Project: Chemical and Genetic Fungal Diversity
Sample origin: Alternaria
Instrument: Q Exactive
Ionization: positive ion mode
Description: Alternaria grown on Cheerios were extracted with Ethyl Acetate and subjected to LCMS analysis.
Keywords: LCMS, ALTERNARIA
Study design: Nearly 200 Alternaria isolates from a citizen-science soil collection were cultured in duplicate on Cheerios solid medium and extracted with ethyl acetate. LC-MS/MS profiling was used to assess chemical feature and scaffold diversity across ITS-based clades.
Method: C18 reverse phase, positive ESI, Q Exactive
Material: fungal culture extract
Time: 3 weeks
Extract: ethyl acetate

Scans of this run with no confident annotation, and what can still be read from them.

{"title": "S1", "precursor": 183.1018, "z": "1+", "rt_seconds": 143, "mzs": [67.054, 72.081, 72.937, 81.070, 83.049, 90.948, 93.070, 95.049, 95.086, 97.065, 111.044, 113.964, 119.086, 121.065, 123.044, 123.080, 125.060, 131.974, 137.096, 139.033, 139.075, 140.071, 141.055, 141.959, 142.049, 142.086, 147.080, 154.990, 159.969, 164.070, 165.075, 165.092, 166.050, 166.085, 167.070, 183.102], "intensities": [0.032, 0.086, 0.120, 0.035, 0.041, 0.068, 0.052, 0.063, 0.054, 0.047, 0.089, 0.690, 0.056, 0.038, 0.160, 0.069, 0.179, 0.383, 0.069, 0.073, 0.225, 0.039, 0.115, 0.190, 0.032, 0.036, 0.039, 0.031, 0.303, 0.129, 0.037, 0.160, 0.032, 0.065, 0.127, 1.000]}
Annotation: C10H15O3+; most likely C10H14O3 as [M+H]+. No structure assigned.

{"title": "S2", "precursor": 192.0658, "z": "1+", "rt_seconds": 143, "mzs": [59.049, 105.070, 133.065, 133.101, 146.060, 147.064, 156.138, 167.977, 173.071, 174.055, 174.149, 175.058, 192.064], "intensities": [0.010, 0.014, 0.010, 0.011, 1.000, 0.052, 0.010, 0.016, 0.011, 0.256, 0.038, 0.014, 0.200], "assignment": ["", "", "", "", "C9H8NO+", "", "", "", "", "C10H8NO2+", "", "", "precursor"]}
Annotation: [M+H]+ of C10H9NO3, probably (2-oxo-2,3-dihydro-1H-indol-3-yl)acetic acid, O=C(O)CC1C(O)=Nc2ccccc21. (p = 0.78).
Chance of each structure for C10H9NO3 [M+H]+: (2-oxo-2,3-dihydro-1H-indol-3-yl)acetic acid, O=C(O)CC1C(O)=Nc2ccccc21: 0.78; 4-hydroxy-1,2-dihydroquinoline-2-carboxylic acid, O=C(O)C1C=C(O)c2ccccc2N1: 0.03; none of these: 0.19

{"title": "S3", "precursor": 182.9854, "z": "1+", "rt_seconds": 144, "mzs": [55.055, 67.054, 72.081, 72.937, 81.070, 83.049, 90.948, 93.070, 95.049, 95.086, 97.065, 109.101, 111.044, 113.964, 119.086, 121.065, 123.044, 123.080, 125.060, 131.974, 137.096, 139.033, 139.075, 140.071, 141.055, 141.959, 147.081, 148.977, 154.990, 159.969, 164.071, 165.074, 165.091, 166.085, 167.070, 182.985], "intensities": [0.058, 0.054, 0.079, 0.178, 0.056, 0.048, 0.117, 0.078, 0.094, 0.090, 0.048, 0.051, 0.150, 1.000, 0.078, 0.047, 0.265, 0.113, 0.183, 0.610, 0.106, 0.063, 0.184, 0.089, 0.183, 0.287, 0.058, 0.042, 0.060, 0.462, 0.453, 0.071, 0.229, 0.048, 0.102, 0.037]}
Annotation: Reads as iron adduct ion (FeC5H7N2O2+). This scan alone may not settle the call. (p = 0.92)

{"title": "S4", "precursor": 275.1468, "z": "1+", "rt_seconds": 145, "mzs": [58.066, 69.034, 70.065, 81.070, 86.097, 93.070, 95.086, 97.065, 105.070, 119.086, 130.066, 133.102, 134.097, 151.073, 152.076, 153.055, 163.073, 164.076, 165.067, 165.088, 177.088, 181.083, 195.099, 201.091, 207.099, 213.109, 225.110, 229.086, 234.075, 239.072, 239.125, 243.121, 257.080, 257.135, 257.996, 258.085], "intensities": [0.065, 0.022, 0.075, 0.028, 0.032, 0.025, 0.024, 0.036, 0.039, 0.031, 0.026, 0.027, 0.024, 0.996, 0.027, 0.029, 1.000, 0.031, 0.065, 0.318, 0.106, 0.283, 0.521, 0.030, 0.055, 0.188, 0.330, 0.068, 0.027, 0.037, 0.136, 0.039, 0.301, 0.060, 0.026, 0.041], "assignment": ["C3H8N+", "", "C4H8N+", "", "", "", "", "", "", "", "", "", "", "", "", "", "C6H7N6+", "", "", "C6H9N6+", "C7H9N6+", "C6H9N6O+", "C7H11N6O+", "", "C8H11N6O+", "C7H13N6O2+", "C8H13N6O2+", "", "", "", "C9H15N6O2+", "", "", "", "", ""]}
Annotation: Tentative composition C9H19N6O4+. (p = 0.61).
Chance of each structure for C9H18N6O4 [M+H]+: COCN(CO)c1nc(N)nc(N(CO)COC)n1 (in silico): 0.09; COCN(COC)c1nc(N)nc(N(CO)CO)n1: 0.07; COCNc1nc(NCOC)nc(N(CO)CO)n1: 0.04; none of these: 0.80

{"title": "S5", "precursor": 313.1042, "z": "1+", "rt_seconds": 145, "mzs": [57.070, 71.085, 81.070, 83.085, 91.054, 93.070, 95.085, 106.040, 108.056, 109.065, 109.101, 120.044, 130.065, 149.023, 153.054, 173.054, 175.111, 176.057, 177.062, 194.068, 203.062, 227.142, 248.023, 248.900, 249.107, 250.110, 251.112, 266.033, 266.909, 269.115, 272.081, 283.205, 294.214, 295.094, 296.096, 313.104], "intensities": [0.030, 0.013, 0.027, 0.011, 0.081, 0.014, 0.024, 0.021, 0.049, 0.013, 0.013, 0.205, 0.020, 0.041, 0.013, 0.013, 0.029, 0.562, 0.036, 0.051, 0.027, 0.031, 0.045, 0.025, 0.169, 0.447, 0.076, 0.066, 0.013, 0.093, 0.014, 0.012, 0.014, 0.313, 0.030, 1.000], "assignment": ["", "", "C6H9+", "", "C7H7+", "", "", "", "C5H6N3+", "", "", "C7H6NO+", "", "C8H5O3+", "", "", "", "C7H6N5O+", "", "C7H8N5O2+", "", "", "", "", "", "", "", "", "", "C13H13N6O+", "", "", "", "C14H11N6O2+", "", "precursor"]}
Annotation: [M+H]+ of C14H12N6O3, probably Pteroic acid, Nc1nc(O)c2nc(CNc3ccc(C(=O)O)cc3)cnc2n1. (p = 0.86).
Chance of each structure for C14H12N6O3 [M+H]+: Pteroic acid, Nc1nc(O)c2nc(CNc3ccc(C(=O)O)cc3)cnc2n1: 0.86; none of these: 0.14

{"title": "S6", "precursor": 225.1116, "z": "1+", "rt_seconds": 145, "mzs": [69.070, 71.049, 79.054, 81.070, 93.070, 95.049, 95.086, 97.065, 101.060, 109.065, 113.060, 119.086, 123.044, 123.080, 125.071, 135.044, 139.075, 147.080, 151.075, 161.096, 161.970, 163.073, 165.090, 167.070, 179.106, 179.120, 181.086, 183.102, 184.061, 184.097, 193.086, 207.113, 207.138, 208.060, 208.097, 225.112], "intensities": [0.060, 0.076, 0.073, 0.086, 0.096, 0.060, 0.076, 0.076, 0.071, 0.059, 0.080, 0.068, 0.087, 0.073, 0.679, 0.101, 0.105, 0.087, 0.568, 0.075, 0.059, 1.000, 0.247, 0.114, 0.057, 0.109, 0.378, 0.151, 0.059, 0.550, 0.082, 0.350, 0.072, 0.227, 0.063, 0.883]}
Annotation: The ion is C12H17O4+. This scan alone may not settle the call.

{"title": "S7", "precursor": 297.1284, "z": "1+", "rt_seconds": 146, "mzs": [55.055, 57.070, 67.054, 69.070, 71.086, 81.070, 83.086, 93.070, 95.086, 97.101, 99.080, 103.039, 107.086, 109.101, 121.101, 123.117, 125.096, 130.065, 135.117, 137.133, 147.117, 163.148, 173.055, 183.137, 205.081, 216.122, 235.091, 237.107, 245.033, 249.107, 256.263, 261.221, 267.118, 267.156, 279.232, 297.130], "intensities": [0.068, 0.107, 0.133, 0.113, 0.276, 0.260, 0.091, 0.063, 0.254, 0.107, 0.193, 0.063, 0.107, 0.196, 0.104, 0.092, 0.072, 0.101, 0.127, 0.070, 0.098, 0.057, 0.529, 0.064, 0.563, 0.065, 0.281, 1.000, 0.056, 0.577, 0.403, 0.115, 0.114, 0.082, 0.426, 0.318], "assignment": ["C4H7+", "C4H9+", "C5H7+", "C5H9+", "C5H11+", "", "", "", "", "", "", "C4H7O3+", "", "", "", "", "", "", "", "", "", "", "", "", "C6H10N6NaO+", "", "C7H12N6NaO2+", "C7H14N6NaO2+", "", "C8H14N6NaO2+", "", "", "C8H16N6NaO3+", "", "", "precursor"]}
Annotation: Tentative composition C9H18N6NaO4+. (p = 0.55).
Chance of each structure for C9H18N6O4 [M+Na]+: COCNc1nc(NCOC)nc(N(CO)CO)n1: 0.08; COCN(COC)c1nc(N)nc(N(CO)CO)n1: 0.07; COCN(CO)c1nc(N)nc(N(CO)COC)n1 (in silico): 0.07; none of these: 0.78

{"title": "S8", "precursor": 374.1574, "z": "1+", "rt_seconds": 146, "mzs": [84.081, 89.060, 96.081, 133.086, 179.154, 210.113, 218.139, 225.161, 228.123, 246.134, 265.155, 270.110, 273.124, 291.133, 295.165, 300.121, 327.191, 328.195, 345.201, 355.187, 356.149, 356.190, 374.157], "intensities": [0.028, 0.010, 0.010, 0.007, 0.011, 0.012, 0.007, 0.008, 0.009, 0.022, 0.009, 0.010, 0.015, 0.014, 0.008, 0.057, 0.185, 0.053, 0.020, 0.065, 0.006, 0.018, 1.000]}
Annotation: Tentative composition C18H25NNaO6+. This scan alone may not settle the call.

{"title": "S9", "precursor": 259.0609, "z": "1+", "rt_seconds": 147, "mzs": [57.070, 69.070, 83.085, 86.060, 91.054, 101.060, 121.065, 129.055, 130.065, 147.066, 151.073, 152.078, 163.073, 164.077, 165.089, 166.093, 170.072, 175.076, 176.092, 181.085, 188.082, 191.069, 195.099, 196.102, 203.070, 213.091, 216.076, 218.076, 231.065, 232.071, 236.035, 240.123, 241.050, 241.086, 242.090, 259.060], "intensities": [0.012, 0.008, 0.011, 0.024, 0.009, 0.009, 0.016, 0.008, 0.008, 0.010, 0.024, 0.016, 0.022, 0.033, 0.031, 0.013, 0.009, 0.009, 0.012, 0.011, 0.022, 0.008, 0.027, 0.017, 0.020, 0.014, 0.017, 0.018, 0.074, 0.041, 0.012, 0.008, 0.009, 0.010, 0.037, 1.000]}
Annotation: The ion is C14H11O5+. This scan alone may not settle the call.

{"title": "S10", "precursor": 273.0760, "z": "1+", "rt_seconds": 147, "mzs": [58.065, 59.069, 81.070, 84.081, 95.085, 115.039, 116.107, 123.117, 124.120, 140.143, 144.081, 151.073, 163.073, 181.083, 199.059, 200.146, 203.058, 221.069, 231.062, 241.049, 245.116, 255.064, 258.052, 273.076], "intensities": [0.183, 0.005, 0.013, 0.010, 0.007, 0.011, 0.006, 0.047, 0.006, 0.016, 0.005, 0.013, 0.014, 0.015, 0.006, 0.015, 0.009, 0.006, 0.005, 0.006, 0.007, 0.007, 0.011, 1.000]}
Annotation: Tentative composition C15H13O5+.

{"title": "S11", "precursor": 278.0999, "z": "1+", "rt_seconds": 147, "mzs": [55.055, 57.070, 67.054, 69.070, 79.054, 81.070, 91.054, 93.070, 95.086, 107.086, 109.101, 119.086, 121.101, 123.117, 135.117, 136.062, 137.133, 149.023, 149.132, 152.071, 161.133, 163.148, 203.070, 205.084, 217.085, 217.195, 231.065, 232.069, 232.094, 233.079, 237.110, 259.060, 260.063, 260.090, 261.076, 278.100], "intensities": [0.024, 0.026, 0.075, 0.025, 0.024, 0.116, 0.029, 0.058, 0.108, 0.052, 0.059, 0.023, 0.046, 0.053, 0.028, 0.025, 0.025, 0.113, 0.026, 0.069, 0.027, 0.056, 0.069, 0.028, 0.030, 0.024, 0.131, 0.034, 0.188, 0.046, 0.025, 0.146, 0.035, 0.070, 0.051, 1.000], "assignment": ["C4H7+", "C4H9+", "C5H7+", "C5H9+", "C6H7+", "C6H9+", "C7H7+", "C7H9+", "C7H11+", "C8H11+", "C8H13+", "C9H11+", "", "", "", "", "C10H17+", "C8H5O3+", "", "C8H10NO2+", "", "", "C12H11O3+", "C10H14NaO3+", "", "", "", "", "C11H15NNaO3+", "C11H14NaO4+", "", "", "", "C12H15NNaO4+", "", "precursor"]}
Annotation: Tentative composition C12H17NNaO5+. This scan alone may not settle the call. (p = 0.79)

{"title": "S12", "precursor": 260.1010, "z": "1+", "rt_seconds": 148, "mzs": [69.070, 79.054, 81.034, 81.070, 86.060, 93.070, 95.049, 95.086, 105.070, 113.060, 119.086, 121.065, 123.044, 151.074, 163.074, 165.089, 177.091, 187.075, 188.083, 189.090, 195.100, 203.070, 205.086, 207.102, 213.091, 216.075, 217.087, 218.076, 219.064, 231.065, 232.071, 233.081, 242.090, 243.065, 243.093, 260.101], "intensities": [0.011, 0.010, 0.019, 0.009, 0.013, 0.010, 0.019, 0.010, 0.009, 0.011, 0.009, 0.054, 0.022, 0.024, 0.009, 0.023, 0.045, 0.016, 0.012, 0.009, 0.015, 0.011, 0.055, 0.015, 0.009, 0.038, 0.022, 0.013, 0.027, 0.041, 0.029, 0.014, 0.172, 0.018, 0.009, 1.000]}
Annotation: Precursor loses H2O to 242.090, C2H4 to 232.071. Fragments with one fitting formula: 123.044 C7H7O2+, 121.065 C8H9O+, 119.086 C9H11+, 113.060 C6H9O2+, 105.070 C8H9+, 95.086 C7H11+, 95.049 C6H7O+, 93.070 C7H9+, 86.060 C4H8NO+, 81.070 C6H9+, 81.034 C5H5O+, 79.054 C6H7+, 69.070 C5H9+.

{"title": "S13", "precursor": 156.1022, "z": "1+", "rt_seconds": 149, "mzs": [55.055, 56.965, 57.034, 58.065, 67.054, 69.070, 71.049, 72.081, 81.070, 83.049, 83.086, 86.096, 93.070, 95.049, 95.086, 97.029, 97.065, 97.991, 109.028, 109.065, 109.101, 111.044, 111.080, 113.964, 114.091, 114.965, 115.964, 127.075, 128.107, 133.975, 137.023, 137.060, 138.027, 139.039, 139.075, 156.102], "intensities": [0.075, 0.140, 0.049, 0.425, 0.181, 0.114, 0.061, 0.044, 0.212, 0.057, 0.096, 1.000, 0.076, 0.081, 0.075, 0.056, 0.162, 0.045, 0.062, 0.152, 0.092, 0.079, 0.116, 0.068, 0.054, 0.048, 0.088, 0.066, 0.399, 0.053, 0.050, 0.100, 0.049, 0.076, 0.123, 0.250], "assignment": ["C4H7+", "", "C3H5O+", "C3H8N+", "C5H7+", "C5H9+", "C4H7O+", "C4H10N+", "C6H9+", "C5H7O+", "C6H11+", "C5H12N+", "C7H9+", "C6H7O+", "C7H11+", "C5H5O2+", "C6H9O+", "", "", "C7H9O+", "", "C6H7O2+", "C7H11O+", "", "C6H12NO+", "", "", "C7H11O2+", "C7H14NO+", "", "", "", "", "", "C8H11O2+", "precursor"]}
Annotation: Tentatively Bemegride, CCC1(C)CC(=O)NC(=O)C1 or a related isomer (C8H13NO2, [M+H]+). (p = 0.54).
Chance of each structure for C8H13NO2 [M+H]+: Bemegride, CCC1(C)CC(=O)NC(=O)C1: 0.34; 3,3-diethylpyrrolidine-2,5-dione, CCC1(CC)CC(=O)NC1=O: 0.05; none of these: 0.61

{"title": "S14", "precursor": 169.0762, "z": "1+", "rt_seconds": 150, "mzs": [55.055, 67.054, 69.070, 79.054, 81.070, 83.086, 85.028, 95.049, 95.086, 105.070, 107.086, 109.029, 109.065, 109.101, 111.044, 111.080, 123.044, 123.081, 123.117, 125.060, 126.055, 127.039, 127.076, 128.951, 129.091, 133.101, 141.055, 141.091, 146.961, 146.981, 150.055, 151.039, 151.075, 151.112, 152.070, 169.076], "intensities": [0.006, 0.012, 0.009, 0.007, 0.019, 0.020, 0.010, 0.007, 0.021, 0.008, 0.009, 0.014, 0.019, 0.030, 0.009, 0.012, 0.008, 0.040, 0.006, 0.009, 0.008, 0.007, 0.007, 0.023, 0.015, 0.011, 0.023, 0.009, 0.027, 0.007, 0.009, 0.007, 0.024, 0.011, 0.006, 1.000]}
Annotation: Fragments with one fitting formula: 109.101 C8H13+, 107.086 C8H11+, 105.070 C8H9+, 95.086 C7H11+, 83.086 C6H11+, 81.070 C6H9+, 79.054 C6H7+, 69.070 C5H9+, 67.054 C5H7+.

{"title": "S15", "precursor": 332.2066, "z": "1+", "rt_seconds": 151, "mzs": [57.070, 69.070, 81.070, 83.086, 93.070, 95.049, 95.085, 107.086, 109.102, 113.060, 119.086, 121.101, 123.044, 123.081, 130.065, 141.055, 144.045, 145.102, 147.117, 149.060, 151.073, 163.074, 165.088, 187.087, 195.100, 265.141, 268.049, 270.085, 286.059, 288.099, 291.061, 291.122, 295.206, 308.901, 309.072, 313.217], "intensities": [0.056, 0.043, 0.134, 0.048, 0.057, 0.133, 0.119, 0.041, 0.205, 0.118, 0.045, 0.055, 0.104, 0.050, 0.277, 0.054, 0.101, 0.044, 0.050, 1.000, 0.123, 0.048, 0.257, 0.191, 0.059, 0.130, 0.188, 0.041, 0.146, 0.050, 0.149, 0.053, 0.064, 0.041, 0.047, 0.121], "assignment": ["C4H9+", "C5H9+", "C6H9+", "C6H11+", "C7H9+", "C6H7O+", "C7H11+", "C8H11+", "C8H13+", "C6H9O2+", "C9H11+", "", "C7H7O2+", "C8H11O+", "C9H8N+", "C7H9O3+", "C9H6NO+", "C11H13+", "", "C9H9O2+", "", "", "", "", "", "", "", "", "", "", "", "", "", "", "", ""]}
Annotation: Tentative composition C16H30NO6+. (p = 0.60)

{"title": "S16", "precursor": 201.1124, "z": "1+", "rt_seconds": 152, "mzs": [56.965, 57.070, 59.049, 67.054, 72.081, 79.054, 81.070, 93.070, 95.086, 97.029, 97.065, 102.091, 103.021, 109.101, 119.086, 121.065, 121.101, 123.044, 123.081, 125.060, 131.974, 137.096, 141.055, 146.961, 147.081, 148.053, 154.095, 155.052, 155.096, 155.107, 157.058, 165.091, 182.078, 183.048, 183.102, 201.112], "intensities": [0.088, 0.186, 0.115, 0.090, 0.097, 0.245, 0.167, 0.259, 0.177, 0.084, 0.107, 0.083, 0.377, 0.195, 0.249, 0.080, 0.189, 0.101, 0.143, 0.080, 0.115, 0.346, 0.545, 0.098, 0.247, 0.109, 0.078, 0.341, 0.113, 0.158, 0.303, 1.000, 0.104, 0.114, 0.689, 0.448], "assignment": ["", "C4H9+", "C3H7O+", "C5H7+", "", "C6H7+", "C6H9+", "C7H9+", "C7H11+", "C5H5O2+", "C6H9O+", "", "", "C8H13+", "C9H11+", "C8H9O+", "", "C7H7O2+", "C8H11O+", "C7H9O2+", "", "C9H13O+", "C7H9O3+", "", "C10H11O+", "", "", "", "", "C9H15O2+", "", "C10H13O2+", "", "", "C10H15O3+", "precursor"]}
Annotation: C10H17O4+; most likely C10H16O4 as [M+H]+. No structure assigned. (p = 0.86)
